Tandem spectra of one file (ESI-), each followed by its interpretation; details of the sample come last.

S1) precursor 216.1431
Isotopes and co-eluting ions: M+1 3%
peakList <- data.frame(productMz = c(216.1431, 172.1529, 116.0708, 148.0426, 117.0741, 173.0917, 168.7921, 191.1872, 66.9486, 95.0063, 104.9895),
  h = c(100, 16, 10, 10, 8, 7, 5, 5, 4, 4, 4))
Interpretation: Composition C10H19N2O3-; not identified further. What was isolated is the M+1 isotope of that ion. Elutes at 146 s. CE 57.

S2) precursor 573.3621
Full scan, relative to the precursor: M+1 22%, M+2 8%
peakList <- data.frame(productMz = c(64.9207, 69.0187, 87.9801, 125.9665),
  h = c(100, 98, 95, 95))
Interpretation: Composition C26H49N6O8-; not identified further. Another ion of the same compound would help confirm this. Much of the strong signal is not assigned to this ion. Elutes at 146 s. CE 57.

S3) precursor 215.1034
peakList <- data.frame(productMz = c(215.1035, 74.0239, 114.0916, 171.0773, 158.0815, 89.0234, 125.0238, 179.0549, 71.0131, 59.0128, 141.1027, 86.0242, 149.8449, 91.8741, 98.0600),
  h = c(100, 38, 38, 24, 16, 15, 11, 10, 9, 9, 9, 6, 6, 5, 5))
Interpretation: C9H15N2O4-; most likely C9H16N2O4 as [M-H]-. No structure assigned. The spectrum may be mixed. Elutes at 144 s. CE 57.
Annotated peaks: 215.1035 C9H15N2O4- (precursor); 171.0773 C7H11N2O3- (loss of C2H4O); 158.0815 C7H12NO3- (loss of C2H3NO); 141.1027 C7H13N2O- (loss of C2H2O3); 125.0238 C6H5O3- (loss of C3H10N2O); 114.0916 C6H12NO-; 98.0600 C5H8NO-; 89.0234 C3H5O3-; 86.0242 C3H4NO2-; 74.0239 C2H4NO2-; 71.0131 C3H3O2-; 59.0128 C2H3O2-

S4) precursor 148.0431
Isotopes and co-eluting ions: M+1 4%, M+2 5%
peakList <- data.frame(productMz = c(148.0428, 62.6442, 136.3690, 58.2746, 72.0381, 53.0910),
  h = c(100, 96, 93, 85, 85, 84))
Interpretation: Tentative composition C5H10NO2S-. This scan alone may not settle the call. Much of the strong signal is not assigned to this ion. Elutes at 146 s. CE 57.

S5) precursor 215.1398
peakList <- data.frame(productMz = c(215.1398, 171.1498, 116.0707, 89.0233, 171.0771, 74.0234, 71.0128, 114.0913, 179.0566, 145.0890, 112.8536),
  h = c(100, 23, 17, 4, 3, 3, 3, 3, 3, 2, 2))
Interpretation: Tentatively Valylvaline, CC(C)C(N)C(=O)NC(C(=O)O)C(C)C or a related isomer (C10H20N2O3, [M-H]-). The spectrum may be mixed. Elutes at 144 s. CE 57.
Annotated peaks: 215.1398 C10H19N2O3- (precursor); 171.1498 C9H19N2O- (loss of CO2); 171.0771 C7H11N2O3- (loss of C3H8); 116.0707 C5H10NO2- (loss of C5H9NO); 114.0913 C6H12NO-; 89.0233 C3H5O3-; 74.0234 C2H4NO2-; 71.0128 C3H3O2-
Candidates for C10H20N2O3 [M-H]-, with the chance of each: Valylvaline, CC(C)C(N)C(=O)NC(C(=O)O)C(C)C 0.54; 2-(5-aminopentanoylamino)-3-methylbutanoic acid, CC(C)C(NC(=O)CCCCN)C(=O)O 0.08; 3-methyl-2-[[2-(propan-2-ylamino)acetyl]amino]butanoic acid, CC(C)NCC(=O)NC(C(=O)O)C(C)C 0.03; none of these 0.35

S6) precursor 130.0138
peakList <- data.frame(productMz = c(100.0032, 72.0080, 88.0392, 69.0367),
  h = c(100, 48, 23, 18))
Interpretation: C4H4NO4-; most likely C4H5NO4 as [M-H]-. No structure assigned. The spectrum may be mixed. Elutes at 145 s. CE 57.
Annotated peaks: 100.0032 C3H2NO3- (loss of CH2O); 72.0080 C2H2NO2- (loss of C2H2O2)

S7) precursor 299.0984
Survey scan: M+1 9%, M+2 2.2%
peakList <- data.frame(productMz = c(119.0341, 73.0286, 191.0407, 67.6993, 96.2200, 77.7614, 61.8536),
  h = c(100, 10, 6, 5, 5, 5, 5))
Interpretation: Tentative composition C10H19O10-. Elutes at 144 s. CE 57.
Annotated peaks: 119.0341 C4H7O4-; 73.0286 C3H5O2-
Candidates for C9H18O8 [M+HCOO]-, with the chance of each: OCC(O)COC1OC(CO)C(O)C(O)C1O 0.30; none of these 0.70

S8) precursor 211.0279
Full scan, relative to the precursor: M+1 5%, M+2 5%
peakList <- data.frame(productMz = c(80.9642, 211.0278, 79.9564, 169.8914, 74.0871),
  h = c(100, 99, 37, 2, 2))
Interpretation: C6H11O6S-; most likely C6H12O6S as [M-H]-. No structure assigned. Elutes at 147 s. CE 57.
Annotated peaks: 211.0278 C6H11O6S- (precursor); 80.9642 HO3S-

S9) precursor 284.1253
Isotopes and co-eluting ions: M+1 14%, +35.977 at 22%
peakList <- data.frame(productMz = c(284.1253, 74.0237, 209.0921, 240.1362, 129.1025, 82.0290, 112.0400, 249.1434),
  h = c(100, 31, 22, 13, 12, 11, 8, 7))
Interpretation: C12H18N3O5-; most likely C12H19N3O5 as [M-H]-. No structure assigned. Elutes at 144 s. CE 57.
Annotated peaks: 284.1253 C12H18N3O5- (precursor); 209.0921 C10H13N2O3- (loss of C2H5NO2); 129.1025 C6H13N2O-; 112.0400 C5H6NO2-; 82.0290 C4H4NO-; 74.0237 C2H4NO2-
Candidates for C12H19N3O5 [M-H]-, with the chance of each: CC(C)C(NC(=O)C1CCC(=O)N1)C(=O)NCC(=O)O (in silico) 0.20; none of these 0.80

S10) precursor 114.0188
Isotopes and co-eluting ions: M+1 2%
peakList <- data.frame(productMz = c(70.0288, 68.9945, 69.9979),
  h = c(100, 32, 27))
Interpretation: C4H4NO3-; most likely C4H5NO3 as [M-H]-. No structure assigned. Elutes at 147 s. CE 57.
Annotated peaks: 70.0288 C3H4NO- (loss of CO2)
Candidates for C4H5NO3 [M-H]-, with the chance of each: Maleamic acid, NC(=O)C=CC(=O)O 0.37; 4-hydroxyiminobut-2-enoic acid, O=C(O)C=CC=NO 0.05; 4-oxoazetidine-2-carboxylic acid, O=C1CC(C(=O)O)N1 0.05; none of these 0.53

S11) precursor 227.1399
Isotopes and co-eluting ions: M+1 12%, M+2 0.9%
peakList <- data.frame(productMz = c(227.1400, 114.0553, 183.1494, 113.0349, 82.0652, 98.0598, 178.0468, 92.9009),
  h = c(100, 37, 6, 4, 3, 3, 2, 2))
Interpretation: [M-H]- of C11H20N2O3; probably Leucylproline, CC(C)CC(N)C(=O)N1CCCC1C(=O)O or a near isomer. Likely class: Carboxylic acids and derivatives. Elutes at 144 s. CE 57.
Annotated peaks: 227.1400 C11H19N2O3- (precursor); 183.1494 C10H19N2O- (loss of CO2); 114.0553 C5H8NO2-; 113.0349 C4H5N2O2-; 98.0598 C5H8NO-; 82.0652 C5H8N-
Candidates for C11H20N2O3 [M-H]-, with the chance of each: Leucylproline, CC(C)CC(N)C(=O)N1CCCC1C(=O)O 0.72; H-Ile-Pro-OH, CCC(C)C(N)C(=O)N1CCCC1C(=O)O 0.08; none of these 0.20

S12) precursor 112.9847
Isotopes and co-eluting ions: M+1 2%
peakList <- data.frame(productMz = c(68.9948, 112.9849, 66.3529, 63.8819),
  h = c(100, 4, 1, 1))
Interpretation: Likely Trifluoroacetic acid, O=C(O)C(F)(F)F (C2HF3O2, [M-H]-). This scan alone may not settle the call. Elutes at 146 s. CE 57.
Annotated peaks: 112.9849 C2F3O2- (precursor); 68.9948 CF3- (loss of CO2)
Candidates for C2HF3O2 [M-H]-, with the chance of each: Trifluoroacetic acid, O=C(O)C(F)(F)F 0.77; none of these 0.23

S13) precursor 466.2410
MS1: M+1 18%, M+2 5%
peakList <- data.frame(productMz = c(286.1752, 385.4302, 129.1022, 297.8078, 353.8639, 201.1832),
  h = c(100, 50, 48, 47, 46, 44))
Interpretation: Tentative composition C17H41NO11P-. Another ion of the same compound would help confirm this. Much of the strong signal is not assigned to this ion. Elutes at 145 s. CE 57.

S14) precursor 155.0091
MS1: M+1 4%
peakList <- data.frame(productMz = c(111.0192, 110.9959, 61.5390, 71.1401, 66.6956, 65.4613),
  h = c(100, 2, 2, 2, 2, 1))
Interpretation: C5H3N2O4-; most likely C5H4N2O4 as [M-H]-. No structure assigned. Elutes at 147 s. CE 57.
Annotated peaks: 111.0192 C4H3N2O2- (loss of CO2)
Candidates for C5H4N2O4 [M-H]-, with the chance of each: Orotic acid, O=C(O)c1cc(O)nc(O)n1 0.36; none of these 0.64

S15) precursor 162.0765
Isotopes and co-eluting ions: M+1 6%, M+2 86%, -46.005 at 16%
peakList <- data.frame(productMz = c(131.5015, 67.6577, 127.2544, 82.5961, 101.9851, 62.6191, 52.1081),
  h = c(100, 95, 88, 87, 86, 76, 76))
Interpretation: Tentative composition C6H12NO4-. Another ion of the same compound would help confirm this. Much of the strong signal is not assigned to this ion. Elutes at 144 s. CE 57.

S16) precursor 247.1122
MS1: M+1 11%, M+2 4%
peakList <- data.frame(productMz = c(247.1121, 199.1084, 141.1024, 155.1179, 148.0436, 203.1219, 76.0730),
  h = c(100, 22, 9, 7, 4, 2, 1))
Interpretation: [M-H]- of C10H20N2O3S; probably CSCCC(NC(=O)C(N)C(C)C)C(=O)O or a near isomer. Elutes at 143 s. CE 57.
Annotated peaks: 247.1121 C10H19N2O3S- (precursor); 203.1219 C9H19N2OS- (loss of CO2); 199.1084 C9H15N2O3- (loss of CH4S); 155.1179 C8H15N2O- (loss of C2H4O2S); 148.0436 C5H10NO2S- (loss of C5H9NO); 141.1024 C7H13N2O-
Candidates for C10H20N2O3S [M-H]-, with the chance of each: CSCCC(NC(=O)C(N)C(C)C)C(=O)O 0.84; none of these 0.16

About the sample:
MS platform: Thermo Q Exactive HF hybrid Orbitrap
Study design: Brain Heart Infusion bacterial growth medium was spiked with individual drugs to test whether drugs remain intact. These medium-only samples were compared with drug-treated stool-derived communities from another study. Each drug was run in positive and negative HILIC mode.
Run type: pooled QC
Sample: sample source: bacterial growth media; chromatography: HILIC; ACQUITY UPLC BEH Amide (150 x 2.1mm,1.7um); factor: Pool; material: Media
Title: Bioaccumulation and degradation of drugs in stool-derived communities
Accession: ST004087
